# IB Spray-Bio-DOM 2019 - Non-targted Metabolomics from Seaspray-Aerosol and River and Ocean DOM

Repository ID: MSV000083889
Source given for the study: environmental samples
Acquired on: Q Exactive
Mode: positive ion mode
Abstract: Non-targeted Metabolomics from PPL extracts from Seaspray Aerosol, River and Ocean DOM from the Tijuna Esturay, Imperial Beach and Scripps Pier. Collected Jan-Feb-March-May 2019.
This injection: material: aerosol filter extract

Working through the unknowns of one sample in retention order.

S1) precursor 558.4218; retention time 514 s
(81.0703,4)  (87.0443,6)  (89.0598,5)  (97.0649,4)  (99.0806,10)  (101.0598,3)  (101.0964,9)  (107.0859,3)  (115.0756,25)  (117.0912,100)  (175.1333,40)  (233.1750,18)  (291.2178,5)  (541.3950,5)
[M+NH4]+ of C27H56O10; best candidate, uncertain: PPG (9), CC(O)COC(C)COC(C)COC(C)COC(C)COC(C)COC(C)COC(C)COC(C)CO. Likely class: Organooxygen compounds. Estimated probability 0.65.
Structure candidates for C27H56O10 [M+NH4]+, most likely first: PPG (9), CC(O)COC(C)COC(C)COC(C)COC(C)COC(C)COC(C)COC(C)COC(C)CO (0.65) | not listed (0.35)
Peak formulas, by exact mass: m/z 541.3950 C27H57O10+ (NH3 lost) | m/z 291.2178 C15H31O5+ | m/z 233.1750 C12H25O4+ | m/z 175.1333 C9H19O3+ | m/z 117.0912 C6H13O2+ | m/z 115.0756 C6H11O2+ | m/z 101.0964 C6H13O+ | m/z 99.0806 C6H11O+ | m/z 97.0649 C6H9O+ | m/z 89.0598 C4H9O2+ | m/z 87.0443 C4H7O2+ | m/z 81.0703 C6H9+

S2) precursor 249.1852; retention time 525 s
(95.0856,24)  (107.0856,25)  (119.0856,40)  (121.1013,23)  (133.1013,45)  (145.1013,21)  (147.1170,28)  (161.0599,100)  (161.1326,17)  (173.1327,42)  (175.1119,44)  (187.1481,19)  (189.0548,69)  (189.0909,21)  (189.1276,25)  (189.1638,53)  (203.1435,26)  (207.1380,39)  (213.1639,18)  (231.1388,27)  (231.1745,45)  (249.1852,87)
Ion C16H25O2+, likely [M+H]+ of C16H24O2; structure open. Estimated probability 0.72.
Peak formulas, by exact mass: m/z 249.1852 C16H25O2+ (precursor) | m/z 231.1745 C16H23O+ (H2O lost) | m/z 213.1639 C16H21+ (2 H2O lost) | m/z 207.1380 C13H19O2+ (C3H6 lost) | m/z 203.1435 C14H19O+ (C2H6O lost) | m/z 189.1638 C14H21+ (C2H4O2 lost) | m/z 189.1276 C13H17O+ (C3H8O lost) | m/z 187.1481 C14H19+ (C2H6O2 lost) | m/z 175.1119 C12H15O+ (C4H10O lost) | m/z 173.1327 C13H17+ (C3H8O2 lost) | m/z 161.1326 C12H17+ (C4H8O2 lost) | m/z 147.1170 C11H15+ (C5H10O2 lost) | m/z 145.1013 C11H13+ (C5H12O2 lost) | m/z 133.1013 C10H13+ (C6H12O2 lost) | m/z 119.0856 C9H11+ (C7H14O2 lost) | m/z 107.0856 C8H11+ (C8H14O2 lost) | m/z 95.0856 C7H11+ (C9H14O2 lost)

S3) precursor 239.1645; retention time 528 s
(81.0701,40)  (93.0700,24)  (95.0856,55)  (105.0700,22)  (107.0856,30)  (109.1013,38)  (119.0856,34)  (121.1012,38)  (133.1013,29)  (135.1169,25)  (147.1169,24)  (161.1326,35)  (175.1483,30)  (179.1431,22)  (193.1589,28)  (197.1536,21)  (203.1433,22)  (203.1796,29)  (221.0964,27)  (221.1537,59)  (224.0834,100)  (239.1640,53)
Composition C14H23O3+; not identified further. Estimated probability 0.99.
Peak formulas, by exact mass: m/z 239.1640 C14H23O3+ (precursor) | m/z 221.1537 C14H21O2+ (H2O lost) | m/z 203.1433 C14H19O+ (2 H2O lost) | m/z 197.1536 C12H21O2+ (C2H2O lost) | m/z 193.1589 C13H21O+ (CH2O2 lost) | m/z 179.1431 C12H19O+ (C2H4O2 lost) | m/z 175.1483 C13H19+ (CH2O2 + H2O lost) | m/z 161.1326 C12H17+ (C2H6O3 lost) | m/z 147.1169 C11H15+ (C3H8O3 lost) | m/z 135.1169 C10H15+ (C4H8O3 lost) | m/z 133.1013 C10H13+ (C4H10O3 lost) | m/z 119.0856 C9H11+ (C5H12O3 lost) | m/z 109.1013 C8H13+ (C6H10O3 lost) | m/z 107.0856 C8H11+ (C6H12O3 lost) | m/z 105.0700 C8H9+ (C6H14O3 lost) | m/z 95.0856 C7H11+ (C7H12O3 lost) | m/z 93.0700 C7H9+ (C7H14O3 lost) | m/z 81.0701 C6H9+ (C8H14O3 lost)

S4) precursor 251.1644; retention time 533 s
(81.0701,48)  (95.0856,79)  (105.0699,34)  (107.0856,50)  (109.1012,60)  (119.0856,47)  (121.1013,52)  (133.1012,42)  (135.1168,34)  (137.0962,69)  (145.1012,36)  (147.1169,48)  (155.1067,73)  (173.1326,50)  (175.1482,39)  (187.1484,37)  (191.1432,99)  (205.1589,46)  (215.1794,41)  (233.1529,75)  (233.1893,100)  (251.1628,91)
Ion C15H23O3+, likely [M+H]+ of C15H22O3; structure open. Estimated probability 0.77.
Peak formulas, by exact mass: m/z 251.1628 C15H23O3+ (precursor) | m/z 233.1529 C15H21O2+ (H2O lost) | m/z 205.1589 C14H21O+ (CH2O2 lost) | m/z 191.1432 C13H19O+ (C2H4O2 lost) | m/z 187.1484 C14H19+ (CH2O2 + H2O lost) | m/z 175.1482 C13H19+ (C2H4O3 lost) | m/z 173.1326 C13H17+ (C2H6O3 lost) | m/z 155.1067 C9H15O2+ (C6H8O lost) | m/z 147.1169 C11H15+ (C4H8O3 lost) | m/z 145.1012 C11H13+ (C4H10O3 lost) | m/z 137.0962 C9H13O+ (C6H10O2 lost) | m/z 135.1168 C10H15+ (C5H8O3 lost) | m/z 133.1012 C10H13+ (C5H10O3 lost) | m/z 119.0856 C9H11+ (C6H12O3 lost) | m/z 109.1012 C8H13+ (C7H10O3 lost) | m/z 107.0856 C8H11+ (C7H12O3 lost) | m/z 105.0699 C8H9+ (C7H14O3 lost) | m/z 95.0856 C7H11+ (C8H12O3 lost) | m/z 81.0701 C6H9+ (C9H14O3 lost)

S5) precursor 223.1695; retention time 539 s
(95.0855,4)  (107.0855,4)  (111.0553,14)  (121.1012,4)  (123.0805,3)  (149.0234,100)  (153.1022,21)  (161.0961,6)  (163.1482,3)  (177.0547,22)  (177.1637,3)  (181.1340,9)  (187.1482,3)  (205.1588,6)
Composition C14H23O2+; not identified further. Some main peaks are unassigned, so the spectrum may be mixed.

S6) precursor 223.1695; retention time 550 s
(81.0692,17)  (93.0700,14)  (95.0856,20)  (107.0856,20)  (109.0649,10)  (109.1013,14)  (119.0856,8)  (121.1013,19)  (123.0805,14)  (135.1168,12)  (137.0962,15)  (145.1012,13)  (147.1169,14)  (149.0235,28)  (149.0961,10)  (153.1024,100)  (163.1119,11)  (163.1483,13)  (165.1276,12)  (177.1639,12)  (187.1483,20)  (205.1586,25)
Composition C14H23O2+; not identified further. Estimated probability 1.00.
Peak formulas, by exact mass: m/z 205.1586 C14H21O+ (H2O lost) | m/z 187.1483 C14H19+ (2 H2O lost) | m/z 177.1639 C13H21+ (CH2O2 lost) | m/z 165.1276 C11H17O+ (C3H6O lost) | m/z 163.1483 C12H19+ (C2H4O2 lost) | m/z 163.1119 C11H15O+ (C3H8O lost) | m/z 149.0961 C10H13O+ (C4H10O lost) | m/z 147.1169 C11H15+ (C3H8O2 lost) | m/z 145.1012 C11H13+ (C3H10O2 lost) | m/z 137.0962 C9H13O+ (C5H10O lost) | m/z 135.1168 C10H15+ (C4H8O2 lost) | m/z 123.0805 C8H11O+ (C6H12O lost) | m/z 119.0856 C9H11+ (C5H12O2 lost) | m/z 109.1013 C8H13+ (C6H10O2 lost) | m/z 109.0649 C7H9O+ (C7H14O lost) | m/z 107.0856 C8H11+ (C6H12O2 lost) | m/z 95.0856 C7H11+ (C7H12O2 lost) | m/z 93.0700 C7H9+ (C7H14O2 lost) | m/z 81.0692 C6H9+ (C8H14O2 lost)

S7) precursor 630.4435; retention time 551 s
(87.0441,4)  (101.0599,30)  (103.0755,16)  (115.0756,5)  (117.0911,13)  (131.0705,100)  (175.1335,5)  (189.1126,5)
Ion C30H64NO12+, likely [M+NH4]+ of C30H60O12; structure open. A better scan would help confirm this. Estimated probability 0.78.
Peak formulas, by exact mass: m/z 189.1126 C9H17O4+ | m/z 175.1335 C9H19O3+ | m/z 131.0705 C6H11O3+ | m/z 117.0911 C6H13O2+ | m/z 115.0756 C6H11O2+ | m/z 103.0755 C5H11O2+ | m/z 101.0599 C5H9O2+

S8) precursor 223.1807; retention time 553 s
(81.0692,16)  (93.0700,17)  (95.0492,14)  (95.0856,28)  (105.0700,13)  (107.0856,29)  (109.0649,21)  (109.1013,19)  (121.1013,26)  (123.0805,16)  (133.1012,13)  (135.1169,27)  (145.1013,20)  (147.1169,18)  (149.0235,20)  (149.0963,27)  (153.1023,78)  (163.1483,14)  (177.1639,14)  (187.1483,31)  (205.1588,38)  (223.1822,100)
Fragments with one fitting formula: 163.1483 C12H19+, 153.1023 C8H13N2O+, 149.0963 C10H13O+, 147.1169 C11H15+, 135.1169 C10H15+, 133.1012 C10H13+, 123.0805 C8H11O+, 109.1013 C8H13+, 109.0649 C7H9O+, 107.0856 C8H11+, 105.0700 C8H9+, 95.0856 C7H11+, 95.0492 C6H7O+, 93.0700 C7H9+. No formula scored well. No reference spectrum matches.

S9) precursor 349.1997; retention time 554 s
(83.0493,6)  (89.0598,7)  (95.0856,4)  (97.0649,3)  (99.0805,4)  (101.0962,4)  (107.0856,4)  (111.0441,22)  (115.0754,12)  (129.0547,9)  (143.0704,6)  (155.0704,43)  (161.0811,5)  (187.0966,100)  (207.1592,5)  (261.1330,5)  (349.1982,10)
Fragments with one fitting formula: 155.0704 C8H11O3+, 143.0704 C7H11O3+, 129.0547 C6H9O3+, 115.0754 C6H11O2+, 111.0441 C6H7O2+, 89.0598 C4H9O2+, 83.0493 C5H7O+. No formula scored well. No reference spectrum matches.

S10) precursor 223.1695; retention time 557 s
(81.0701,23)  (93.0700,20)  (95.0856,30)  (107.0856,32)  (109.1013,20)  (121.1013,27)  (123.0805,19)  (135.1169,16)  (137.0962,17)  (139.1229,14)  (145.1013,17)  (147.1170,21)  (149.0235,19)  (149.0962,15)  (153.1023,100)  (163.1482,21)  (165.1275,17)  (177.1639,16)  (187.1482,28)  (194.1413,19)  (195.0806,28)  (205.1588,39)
Ion C14H23O2+, likely [M+H]+ of C14H22O2; structure open. Estimated probability 0.72.
Peak formulas, by exact mass: m/z 205.1588 C14H21O+ (H2O lost) | m/z 187.1482 C14H19+ (2 H2O lost) | m/z 177.1639 C13H21+ (CH2O2 lost) | m/z 165.1275 C11H17O+ (C3H6O lost) | m/z 163.1482 C12H19+ (C2H4O2 lost) | m/z 149.0962 C10H13O+ (C4H10O lost) | m/z 147.1170 C11H15+ (C3H8O2 lost) | m/z 145.1013 C11H13+ (C3H10O2 lost) | m/z 137.0962 C9H13O+ (C5H10O lost) | m/z 135.1169 C10H15+ (C4H8O2 lost) | m/z 123.0805 C8H11O+ (C6H12O lost) | m/z 109.1013 C8H13+ (C6H10O2 lost) | m/z 107.0856 C8H11+ (C6H12O2 lost) | m/z 95.0856 C7H11+ (C7H12O2 lost) | m/z 93.0700 C7H9+ (C7H14O2 lost) | m/z 81.0701 C6H9+ (C8H14O2 lost)

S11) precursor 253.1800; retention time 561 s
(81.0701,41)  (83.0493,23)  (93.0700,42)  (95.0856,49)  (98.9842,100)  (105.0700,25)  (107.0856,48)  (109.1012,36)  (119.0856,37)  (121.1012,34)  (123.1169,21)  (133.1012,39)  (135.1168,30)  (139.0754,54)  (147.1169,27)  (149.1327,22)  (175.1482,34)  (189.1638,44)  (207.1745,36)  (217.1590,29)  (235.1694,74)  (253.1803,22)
Ion C15H25O3+, likely [M+H]+ of C15H24O3; structure open. Estimated probability 0.90.
Peak formulas, by exact mass: m/z 253.1803 C15H25O3+ (precursor) | m/z 235.1694 C15H23O2+ (H2O lost) | m/z 217.1590 C15H21O+ (2 H2O lost) | m/z 207.1745 C14H23O+ (CH2O2 lost) | m/z 189.1638 C14H21+ (CH2O2 + H2O lost) | m/z 175.1482 C13H19+ (C2H6O3 lost) | m/z 149.1327 C11H17+ (C4H8O3 lost) | m/z 147.1169 C11H15+ (C4H10O3 lost) | m/z 139.0754 C8H11O2+ (C7H14O lost) | m/z 135.1168 C10H15+ (C5H10O3 lost) | m/z 133.1012 C10H13+ (C5H12O3 lost) | m/z 123.1169 C9H15+ (C6H10O3 lost) | m/z 119.0856 C9H11+ (C6H14O3 lost) | m/z 109.1012 C8H13+ (C7H12O3 lost) | m/z 107.0856 C8H11+ (C7H14O3 lost) | m/z 105.0700 C8H9+ (C7H16O3 lost) | m/z 95.0856 C7H11+ (C8H14O3 lost) | m/z 93.0700 C7H9+ (C8H16O3 lost) | m/z 83.0493 C5H7O+ (C10H18O2 lost) | m/z 81.0701 C6H9+ (C9H16O3 lost)

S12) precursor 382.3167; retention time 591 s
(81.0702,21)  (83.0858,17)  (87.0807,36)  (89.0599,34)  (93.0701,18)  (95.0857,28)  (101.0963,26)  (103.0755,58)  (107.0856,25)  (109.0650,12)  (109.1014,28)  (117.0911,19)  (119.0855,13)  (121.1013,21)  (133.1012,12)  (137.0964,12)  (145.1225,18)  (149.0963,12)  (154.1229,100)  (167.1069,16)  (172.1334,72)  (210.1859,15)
Composition C19H44NO6+; not identified further. Likely class: Organooxygen compounds. A better scan would help confirm this. Estimated probability 0.92.
Peak formulas, by exact mass: m/z 210.1859 C13H24NO+ (C6H20O5 lost) | m/z 172.1334 C9H18NO2+ | m/z 167.1069 C10H15O2+ | m/z 154.1229 C9H16NO+ | m/z 149.0963 C10H13O+ | m/z 145.1225 C8H17O2+ | m/z 137.0964 C9H13O+ | m/z 133.1012 C10H13+ | m/z 119.0855 C9H11+ | m/z 117.0911 C6H13O2+ | m/z 109.1014 C8H13+ | m/z 109.0650 C7H9O+ | m/z 107.0856 C8H11+ | m/z 103.0755 C5H11O2+ | m/z 101.0963 C6H13O+ | m/z 95.0857 C7H11+ | m/z 93.0701 C7H9+ | m/z 89.0599 C4H9O2+ | m/z 87.0807 C5H11O+ | m/z 83.0858 C6H11+ | m/z 81.0702 C6H9+

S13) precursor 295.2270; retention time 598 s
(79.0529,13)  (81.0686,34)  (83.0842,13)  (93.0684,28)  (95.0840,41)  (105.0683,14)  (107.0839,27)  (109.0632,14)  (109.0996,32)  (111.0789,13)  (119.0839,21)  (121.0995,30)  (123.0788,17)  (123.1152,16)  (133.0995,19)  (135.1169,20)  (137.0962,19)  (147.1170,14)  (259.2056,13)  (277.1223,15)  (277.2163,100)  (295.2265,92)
Composition C18H31O3+; not identified further. A better scan would help confirm this.

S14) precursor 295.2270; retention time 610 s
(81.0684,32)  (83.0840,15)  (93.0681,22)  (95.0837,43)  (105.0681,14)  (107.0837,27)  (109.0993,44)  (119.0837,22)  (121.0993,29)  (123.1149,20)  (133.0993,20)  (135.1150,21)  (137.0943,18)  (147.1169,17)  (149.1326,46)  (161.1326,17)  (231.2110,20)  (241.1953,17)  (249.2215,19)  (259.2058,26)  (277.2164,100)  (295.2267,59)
Composition C18H31O3+; not identified further. A better scan would help confirm this.

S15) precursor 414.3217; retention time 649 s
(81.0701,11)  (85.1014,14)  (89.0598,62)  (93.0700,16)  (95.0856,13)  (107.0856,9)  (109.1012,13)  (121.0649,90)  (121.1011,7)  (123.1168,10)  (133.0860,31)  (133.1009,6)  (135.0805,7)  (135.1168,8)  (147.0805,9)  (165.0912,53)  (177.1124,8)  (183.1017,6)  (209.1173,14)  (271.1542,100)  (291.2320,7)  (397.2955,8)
Ion C23H44NO5+, likely [M+NH4]+ of C23H40O5; structure open. Estimated probability 0.97.
Structure candidates for C23H40O5 [M+NH4]+, most likely first: CCCCCCC(C)(C)c1ccc(OCCOCCOCCOCCO)cc1 (0.30) | not listed (0.70)
Peak formulas, by exact mass: m/z 397.2955 C23H41O5+ (NH3 lost) | m/z 271.1542 C14H23O5+ (C9H21N lost) | m/z 209.1173 C12H17O3+ | m/z 183.1017 C10H15O3+ | m/z 165.0912 C10H13O2+ | m/z 147.0805 C10H11O+ | m/z 135.1168 C10H15+ | m/z 135.0805 C9H11O+ | m/z 133.1009 C10H13+ | m/z 123.1168 C9H15+ | m/z 121.0649 C8H9O+ | m/z 109.1012 C8H13+ | m/z 107.0856 C8H11+ | m/z 95.0856 C7H11+ | m/z 93.0700 C7H9+ | m/z 85.1014 C6H13+ | m/z 81.0701 C6H9+

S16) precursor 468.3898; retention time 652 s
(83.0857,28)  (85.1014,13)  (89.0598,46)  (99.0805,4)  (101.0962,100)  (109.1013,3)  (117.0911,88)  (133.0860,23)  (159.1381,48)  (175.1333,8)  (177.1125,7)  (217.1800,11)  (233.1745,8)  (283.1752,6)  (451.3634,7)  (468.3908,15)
Tentatively Hexaethylene glycol monododecyl ether, CCCCCCCCCCCCOCCOCCOCCOCCOCCOCCO or a related isomer (C24H50O7, [M+NH4]+). Likely class: Organooxygen compounds. A better scan would help confirm this. Estimated probability 0.62.
Structure candidates for C24H50O7 [M+NH4]+, most likely first: Hexaethylene glycol monododecyl ether, CCCCCCCCCCCCOCCOCCOCCOCCOCCOCCO (0.62) | not listed (0.38)
Peak formulas, by exact mass: m/z 468.3908 C24H54NO7+ (precursor) | m/z 451.3634 C24H51O7+ (NH3 lost) | m/z 283.1752 C12H27O7+ (C12H27N lost) | m/z 233.1745 C12H25O4+ | m/z 217.1800 C12H25O3+ | m/z 175.1333 C9H19O3+ | m/z 159.1381 C9H19O2+ | m/z 117.0911 C6H13O2+ | m/z 101.0962 C6H13O+ | m/z 99.0805 C6H11O+ | m/z 85.1014 C6H13+ | m/z 83.0857 C6H11+

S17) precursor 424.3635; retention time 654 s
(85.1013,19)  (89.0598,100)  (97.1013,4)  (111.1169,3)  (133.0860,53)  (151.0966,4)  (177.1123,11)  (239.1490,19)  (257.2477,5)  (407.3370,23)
Likely Laureth-5, CCCCCCCCCCCCOCCOCCOCCOCCOCCO or a close isomer (C22H46O6, [M+NH4]+). Likely class: Organooxygen compounds. Estimated probability 0.82.
Structure candidates for C22H46O6 [M+NH4]+, most likely first: Laureth-5, CCCCCCCCCCCCOCCOCCOCCOCCOCCO (0.82) | not listed (0.18)
Peak formulas, by exact mass: m/z 407.3370 C22H47O6+ (NH3 lost) | m/z 239.1490 C10H23O6+ (C12H27N lost) | m/z 151.0966 C6H15O4+ | m/z 85.1013 C6H13+

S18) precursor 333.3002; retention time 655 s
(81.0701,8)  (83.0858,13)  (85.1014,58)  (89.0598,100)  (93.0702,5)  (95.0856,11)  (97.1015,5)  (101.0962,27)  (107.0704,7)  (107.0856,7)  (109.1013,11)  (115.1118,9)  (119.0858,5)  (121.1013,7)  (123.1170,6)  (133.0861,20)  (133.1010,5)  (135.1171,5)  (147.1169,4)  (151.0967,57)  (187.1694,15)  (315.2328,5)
Tentatively 2-[2-(2-tridecoxyethoxy)ethoxy]ethanol, CCCCCCCCCCCCCOCCOCCOCCO or a related isomer (C19H40O4, [M+H]+). Likely class: Organooxygen compounds. Estimated probability 0.51.
Structure candidates for C19H40O4 [M+H]+, most likely first: 2-[2-(2-tridecoxyethoxy)ethoxy]ethanol, CCCCCCCCCCCCCOCCOCCOCCO (0.18) | not listed (0.82)
Peak formulas, by exact mass: m/z 187.1694 C11H23O2+ (C8H18O2 lost) | m/z 151.0967 C6H15O4+ (C13H26 lost) | m/z 135.1171 C10H15+ (C9H26O4 lost) | m/z 133.1010 C10H13+ | m/z 123.1170 C9H15+ | m/z 119.0858 C9H11+ | m/z 115.1118 C7H15O+ | m/z 109.1013 C8H13+ | m/z 107.0856 C8H11+ | m/z 107.0704 C4H11O3+ | m/z 101.0962 C6H13O+ | m/z 97.1015 C7H13+ | m/z 95.0856 C7H11+ | m/z 93.0702 C7H9+ | m/z 85.1014 C6H13+ | m/z 83.0858 C6H11+ | m/z 81.0701 C6H9+

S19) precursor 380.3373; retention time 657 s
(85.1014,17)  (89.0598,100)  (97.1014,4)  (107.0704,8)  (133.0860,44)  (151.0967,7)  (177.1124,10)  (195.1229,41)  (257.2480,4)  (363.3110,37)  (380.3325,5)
Likely 3,6,9,12-Tetraoxatetracosan-1-ol, CCCCCCCCCCCCOCCOCCOCCOCCO or a close isomer (C20H42O5, [M+NH4]+). Likely class: Organooxygen compounds. Estimated probability 0.83.
Structure candidates for C20H42O5 [M+NH4]+, most likely first: 3,6,9,12-Tetraoxatetracosan-1-ol, CCCCCCCCCCCCOCCOCCOCCOCCO (0.83) | 2-[2-[2-[2-(3-methylundecoxy)ethoxy]ethoxy]ethoxy]ethanol, CCCCCCCCC(C)CCOCCOCCOCCOCCO (0.06) | not listed (0.11)
Peak formulas, by exact mass: m/z 363.3110 C20H43O5+ (NH3 lost) | m/z 195.1229 C8H19O5+ (C12H27N lost) | m/z 151.0967 C6H15O4+ | m/z 107.0704 C4H11O3+ | m/z 85.1014 C6H13+

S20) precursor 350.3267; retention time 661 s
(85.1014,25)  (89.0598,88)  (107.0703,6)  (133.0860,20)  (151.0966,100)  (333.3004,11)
Tentatively 2-[2-(2-tridecoxyethoxy)ethoxy]ethanol, CCCCCCCCCCCCCOCCOCCOCCO or a related isomer (C19H40O4, [M+NH4]+). Likely class: Organooxygen compounds. Estimated probability 0.57.
Structure candidates for C19H40O4 [M+NH4]+, most likely first: 2-[2-(2-tridecoxyethoxy)ethoxy]ethanol, CCCCCCCCCCCCCOCCOCCOCCO (0.57) | not listed (0.43)
Peak formulas, by exact mass: m/z 333.3004 C19H41O4+ (NH3 lost) | m/z 151.0966 C6H15O4+ (C13H29N lost) | m/z 107.0703 C4H11O3+ | m/z 85.1014 C6H13+

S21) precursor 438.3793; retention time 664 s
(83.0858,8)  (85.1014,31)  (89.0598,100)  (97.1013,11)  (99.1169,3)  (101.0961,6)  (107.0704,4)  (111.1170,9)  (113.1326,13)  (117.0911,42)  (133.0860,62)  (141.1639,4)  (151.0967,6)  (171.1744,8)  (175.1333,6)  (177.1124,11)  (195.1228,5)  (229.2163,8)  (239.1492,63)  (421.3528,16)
Tentatively 2-[2-[2-[2-(2-tridecoxyethoxy)ethoxy]ethoxy]ethoxy]ethanol, CCCCCCCCCCCCCOCCOCCOCCOCCOCCO or a related isomer (C23H48O6, [M+NH4]+). Likely class: Organooxygen compounds. Estimated probability 0.52.
Structure candidates for C23H48O6 [M+NH4]+, most likely first: 2-[2-[2-[2-(2-tridecoxyethoxy)ethoxy]ethoxy]ethoxy]ethanol, CCCCCCCCCCCCCOCCOCCOCCOCCOCCO (0.29) | not listed (0.71)
Peak formulas, by exact mass: m/z 421.3528 C23H49O6+ (NH3 lost) | m/z 239.1492 C10H23O6+ (C13H29N lost) | m/z 229.2163 C14H29O2+ | m/z 195.1228 C8H19O5+ | m/z 175.1333 C9H19O3+ | m/z 171.1744 C11H23O+ | m/z 151.0967 C6H15O4+ | m/z 117.0911 C6H13O2+ | m/z 113.1326 C8H17+ | m/z 111.1170 C8H15+ | m/z 101.0961 C6H13O+ | m/z 97.1013 C7H13+ | m/z 85.1014 C6H13+ | m/z 83.0858 C6H11+

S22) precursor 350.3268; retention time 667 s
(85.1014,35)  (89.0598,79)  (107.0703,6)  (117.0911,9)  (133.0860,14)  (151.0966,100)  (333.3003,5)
Tentatively 2-[2-(2-tridecoxyethoxy)ethoxy]ethanol, CCCCCCCCCCCCCOCCOCCOCCO or a related isomer (C19H40O4, [M+NH4]+). Likely class: Organooxygen compounds. Estimated probability 0.55.
Structure candidates for C19H40O4 [M+NH4]+, most likely first: 2-[2-(2-tridecoxyethoxy)ethoxy]ethanol, CCCCCCCCCCCCCOCCOCCOCCO (0.55) | 2-[2-[2-(11-methyldodecoxy)ethoxy]ethoxy]ethanol, CC(C)CCCCCCCCCCOCCOCCOCCO (0.07) | not listed (0.38)
Peak formulas, by exact mass: m/z 333.3003 C19H41O4+ (NH3 lost) | m/z 151.0966 C6H15O4+ (C13H29N lost) | m/z 117.0911 C6H13O2+ | m/z 107.0703 C4H11O3+ | m/z 85.1014 C6H13+
